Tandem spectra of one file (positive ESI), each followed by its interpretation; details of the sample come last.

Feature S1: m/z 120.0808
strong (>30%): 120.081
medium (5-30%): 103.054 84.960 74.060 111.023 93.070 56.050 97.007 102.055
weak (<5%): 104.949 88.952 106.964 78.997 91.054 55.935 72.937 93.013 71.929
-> The ion is C8H10N+. A better scan would help confirm this. RT 265 s. Energy setting: 32.

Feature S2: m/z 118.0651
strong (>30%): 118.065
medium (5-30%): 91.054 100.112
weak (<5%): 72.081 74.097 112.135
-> The ion is C8H8N+. RT 268 s. Energy setting: 32.

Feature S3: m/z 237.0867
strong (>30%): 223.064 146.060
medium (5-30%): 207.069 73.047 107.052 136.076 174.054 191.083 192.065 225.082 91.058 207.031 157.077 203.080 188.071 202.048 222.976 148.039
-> Reads as siloxane background ion. (p = 0.95) The spectrum may be mixed. RT 268 s. Energy setting: 32.

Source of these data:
Organism or sample type: Homo sapiens
Instrument: Thermo Q Exactive HF-X Orbitrap
Clinical group: normal semen quality
Birth outcome: Live birth
Material: seminal plasma
Sample: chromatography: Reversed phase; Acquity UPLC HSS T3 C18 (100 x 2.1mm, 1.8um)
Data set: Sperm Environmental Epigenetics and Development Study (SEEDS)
